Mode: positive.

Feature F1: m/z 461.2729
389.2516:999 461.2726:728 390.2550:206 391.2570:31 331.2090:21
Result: Ion C21H42NaO9+, likely [M+Na]+ of C21H42O9; structure open. Estimated probability 0.78. Retention time: 280 s.
Chance of each structure for C21H42O9 [M+Na]+: 0.24 CC(O)COC(C)COC(C)COC(C)COC(C)COC(C)COCCC(=O)O; 0.11 CC(O)COC(C)COC(C)COC(C)COC(C)COC(C)COC(C)C(=O)O (in silico); 0.65 none of these

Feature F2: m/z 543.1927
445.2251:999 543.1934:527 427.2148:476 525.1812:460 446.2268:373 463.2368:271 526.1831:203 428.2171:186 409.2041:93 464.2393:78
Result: Neutral losses: H2O to 525.1812, SO3 to 463.2368. Retention time: 270 s.

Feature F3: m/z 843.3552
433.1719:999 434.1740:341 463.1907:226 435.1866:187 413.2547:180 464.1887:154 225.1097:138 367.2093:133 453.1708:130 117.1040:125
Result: Ion formula probably C46H52N4NaO10+. Another ion of the same compound would help confirm this. Estimated probability 0.64. Retention time: 244 s.

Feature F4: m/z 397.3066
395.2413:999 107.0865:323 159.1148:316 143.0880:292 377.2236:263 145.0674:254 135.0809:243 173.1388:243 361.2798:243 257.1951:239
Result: By mass alone: 173.1388 C7H17N4O+, 135.0809 C9H11O+. Retention time: 262 s.

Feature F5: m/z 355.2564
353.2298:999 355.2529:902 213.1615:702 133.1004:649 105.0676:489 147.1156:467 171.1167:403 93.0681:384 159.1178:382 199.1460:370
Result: By mass alone: 133.1004 C10H13+. Retention time: 283 s.

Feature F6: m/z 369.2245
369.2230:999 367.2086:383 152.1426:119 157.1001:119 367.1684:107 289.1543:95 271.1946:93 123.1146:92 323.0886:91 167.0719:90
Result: Ion formula probably C18H34NaO6+. This spectrum alone may not be enough to confirm it. Retention time: 236 s.

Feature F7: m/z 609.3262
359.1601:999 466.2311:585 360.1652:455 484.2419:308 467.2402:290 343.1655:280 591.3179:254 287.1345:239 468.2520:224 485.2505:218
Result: Ion C33H45N4O7+, likely [M+H]+ of C33H44N4O7; structure open. A better scan would help confirm this. Estimated probability 0.88. Retention time: 239 s.
Peak assignments: 287.1345 C11H19N4O5+; 343.1655 C19H23N2O4+; 359.1601 C19H23N2O5+; 466.2311 C26H32N3O5+; 467.2402 C28H35O6+; 468.2520 C31H34NO3+; 484.2419 C26H34N3O6+; 485.2505 C28H37O7+; 591.3179 C33H43N4O6+ loss of H2O

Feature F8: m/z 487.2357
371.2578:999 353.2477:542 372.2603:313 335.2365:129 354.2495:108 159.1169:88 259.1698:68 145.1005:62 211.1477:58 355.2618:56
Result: Ion formula probably C24H39O8S+. A better scan would help confirm this. Retention time: 271 s.

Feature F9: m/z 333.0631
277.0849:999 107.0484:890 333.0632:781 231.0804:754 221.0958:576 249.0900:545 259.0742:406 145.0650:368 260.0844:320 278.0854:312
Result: Reads as metal adduct ion. Estimated probability 0.58. Retention time: 234 s.

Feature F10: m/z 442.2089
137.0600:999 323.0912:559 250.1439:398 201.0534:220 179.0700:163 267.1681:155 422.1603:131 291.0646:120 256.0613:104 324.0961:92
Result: No annotation. Retention time: 259 s.

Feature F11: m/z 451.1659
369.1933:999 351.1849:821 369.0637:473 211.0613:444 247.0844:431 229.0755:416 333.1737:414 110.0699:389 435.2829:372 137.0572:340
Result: Unknown. Retention time: 249 s.

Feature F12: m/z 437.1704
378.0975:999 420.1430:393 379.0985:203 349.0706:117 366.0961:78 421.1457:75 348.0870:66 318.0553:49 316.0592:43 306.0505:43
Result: Neutral losses: NH3 to 420.1430, C3H9N to 378.0975. Ranked ion formulas (unconfirmed): C24H25N2O6+ (score 0.72, explains 73%); C16H29N4O8S+ (score 0.25, explains 77%). Assuming C24H25N2O6+: fragment formulas: 420.1430 C24H22NO6+, 378.0975 C21H16NO6+, 366.0961 C20H16NO6+, 349.0706 C20H13O6+, 348.0870 C20H14NO5+. Retention time: 226 s.

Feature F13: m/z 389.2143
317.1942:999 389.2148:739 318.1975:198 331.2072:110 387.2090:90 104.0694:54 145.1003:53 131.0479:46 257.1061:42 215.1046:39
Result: Ion formula probably C17H34NaO8+. A better scan would help confirm this. Estimated probability 0.79. Retention time: 241 s.
Chance of each structure for C17H34O8 [M+Na]+: 0.27 CCCCOCCOCCOCCOCCOCCOCCC(=O)O; 0.73 none of these
Peak assignments: 145.1003 C11H13+; 331.2072 C15H32NaO6+ loss of C2H2O2

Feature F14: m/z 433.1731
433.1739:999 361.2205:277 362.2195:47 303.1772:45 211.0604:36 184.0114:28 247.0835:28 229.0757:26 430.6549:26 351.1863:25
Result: Ion formula probably C23H26N2NaO5+. A better scan would help confirm this. Retention time: 242 s.

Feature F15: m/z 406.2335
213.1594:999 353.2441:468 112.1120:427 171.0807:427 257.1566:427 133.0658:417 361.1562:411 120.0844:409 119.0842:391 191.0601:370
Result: Ion formula probably C21H32N3O5+. Retention time: 235 s.

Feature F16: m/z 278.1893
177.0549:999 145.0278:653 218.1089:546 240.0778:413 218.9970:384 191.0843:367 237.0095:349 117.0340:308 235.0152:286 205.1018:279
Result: Probably not a sample metabolite as such: calcium adduct ion, CaC14H31ONa+. Estimated probability 0.52. Retention time: 246 s.

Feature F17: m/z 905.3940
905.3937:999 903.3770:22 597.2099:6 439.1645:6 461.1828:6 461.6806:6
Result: Ion formula probably C49H54N8NaO8+. Retention time: 258 s.

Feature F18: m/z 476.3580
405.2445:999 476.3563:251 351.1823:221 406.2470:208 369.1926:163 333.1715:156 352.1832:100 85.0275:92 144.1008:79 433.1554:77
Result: Ion formula probably C25H50NO7+. Some main peaks are unassigned, so the spectrum may be mixed. Retention time: 250 s.

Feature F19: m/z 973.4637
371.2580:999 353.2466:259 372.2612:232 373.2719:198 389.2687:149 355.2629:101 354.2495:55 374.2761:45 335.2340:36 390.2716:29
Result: Ion formula probably C48H77O16S2+. Another ion of the same compound would help confirm this. Estimated probability 0.74. Retention time: 271 s.
Peak assignments: 353.2466 C24H33O2+; 355.2629 C24H35O2+; 371.2580 C24H35O3+; 373.2719 C24H37O3+; 389.2687 C24H37O4+

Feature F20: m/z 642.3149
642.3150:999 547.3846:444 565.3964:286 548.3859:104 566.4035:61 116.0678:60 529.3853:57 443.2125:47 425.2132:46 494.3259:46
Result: No annotation. Retention time: 255 s.

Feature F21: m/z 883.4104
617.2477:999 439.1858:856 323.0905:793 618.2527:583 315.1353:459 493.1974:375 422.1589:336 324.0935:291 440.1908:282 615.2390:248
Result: [M+H]+ of C49H54N8O8; best candidate, uncertain: Velpatasvir, COCC1CC(c2ncc(-c3ccc4c(c3)COc3cc5c(ccc6nc(C7CCC(C)N7C(=O)C(NC(=O)OC)C(C)C)[nH]c65)cc3-4)[nH]2)N(C(=O)C(NC(=O)OC)c2ccccc2)C1. Another ion of the same compound would help confirm this. Estimated probability 0.66. Retention time: 260 s.

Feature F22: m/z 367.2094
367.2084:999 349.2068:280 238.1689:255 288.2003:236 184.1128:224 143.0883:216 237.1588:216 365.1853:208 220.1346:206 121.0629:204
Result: Ion formula probably C18H32NaO6+. A better scan would help confirm this. Some main peaks are unassigned, so the spectrum may be mixed. Retention time: 267 s.

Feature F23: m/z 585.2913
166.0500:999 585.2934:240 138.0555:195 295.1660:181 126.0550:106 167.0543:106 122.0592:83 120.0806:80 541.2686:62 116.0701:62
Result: By mass alone: 138.0555 C7H8NO2+, 126.0550 C6H8NO2+, 120.0806 C8H10N+, 116.0701 C5H10NO2+. Retention time: 221 s.

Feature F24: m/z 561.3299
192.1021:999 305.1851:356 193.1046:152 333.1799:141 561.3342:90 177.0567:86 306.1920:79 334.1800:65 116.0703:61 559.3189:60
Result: Ion formula probably C29H45N4O7+. Estimated probability 0.62. Retention time: 268 s.
Peak assignments: 116.0703 C5H10NO2+; 192.1021 C11H14NO2+; 305.1851 C17H25N2O3+; 306.1920 C14H28NO6+; 333.1799 C18H25N2O4+

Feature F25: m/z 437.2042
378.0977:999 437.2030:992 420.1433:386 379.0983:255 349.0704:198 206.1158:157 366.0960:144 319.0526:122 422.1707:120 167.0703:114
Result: Ion formula probably C23H30N2NaO5+. Another ion of the same compound would help confirm this. Some main peaks are unassigned, so the spectrum may be mixed. Retention time: 228 s.

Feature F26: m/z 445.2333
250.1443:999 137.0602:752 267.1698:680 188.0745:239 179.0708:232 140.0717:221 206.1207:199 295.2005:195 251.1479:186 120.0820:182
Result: Tentatively JBIR-94, COc1cc(CCC(=O)NCCCCNC(=O)CCc2ccc(O)c(OC)c2)ccc1O or a related isomer (C24H32N2O6, [M+H]+). Estimated probability 0.50. Retention time: 225 s.
Chance of each structure for C24H32N2O6 [M+H]+: 0.40 JBIR-94, COc1cc(CCC(=O)NCCCCNC(=O)CCc2ccc(O)c(OC)c2)ccc1O; 0.60 none of these
Peak assignments: 137.0602 C8H9O2+; 179.0708 C10H11O3+; 250.1443 C14H20NO3+; 267.1698 C14H23N2O3+; 295.2005 C16H27N2O3+

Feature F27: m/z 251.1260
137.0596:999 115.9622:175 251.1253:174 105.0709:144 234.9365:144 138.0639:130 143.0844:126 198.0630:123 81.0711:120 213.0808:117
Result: Ion formula probably C12H20NaO4+. A better scan would help confirm this. Estimated probability 0.78. Retention time: 261 s.
Peak assignments: 137.0596 C8H9O2+; 143.0844 C11H11+; 251.1253 C12H20NaO4+ precursor

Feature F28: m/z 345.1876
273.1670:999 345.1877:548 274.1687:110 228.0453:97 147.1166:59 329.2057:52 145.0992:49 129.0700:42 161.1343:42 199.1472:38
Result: Ion C15H30NaO7+, likely [M+Na]+ of C15H30O7; structure open. A better scan would help confirm this. Estimated probability 0.87. Retention time: 226 s.
Chance of each structure for C15H30O7 [M+Na]+: 0.18 CC(O)COC(C)COC(C)COC(C)COCCC(=O)O; 0.10 CC(O)COC(C)COC(C)COC(C)COC(C)C(=O)O (in silico); 0.06 CCCCOCCOCCOCCOCCOCCC(=O)O; 0.66 none of these
Peak assignments: 129.0700 C10H9+; 147.1166 C11H15+; 273.1670 C12H26NaO5+ loss of C3H4O2; 345.1877 C15H30NaO7+ precursor

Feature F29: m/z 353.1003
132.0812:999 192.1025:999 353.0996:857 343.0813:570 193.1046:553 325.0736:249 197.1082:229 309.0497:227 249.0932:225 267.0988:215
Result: Ion formula probably C18H18NaO6+. A better scan would help confirm this. Some main peaks are unassigned, so the spectrum may be mixed. Retention time: 223 s.

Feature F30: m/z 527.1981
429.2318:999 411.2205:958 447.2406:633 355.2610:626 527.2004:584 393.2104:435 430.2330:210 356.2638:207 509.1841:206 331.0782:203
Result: Neutral losses: SO3 to 447.2406. Retention time: 278 s.

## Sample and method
Organism: Mus musculus
MS platform: maXis
This injection: time: day after treatment: d16; material: feces; treatment stage: Post-treatment; treatment: 6SL in drinking water; method: C18 reverse phase, positive ESI LC-MS/MS
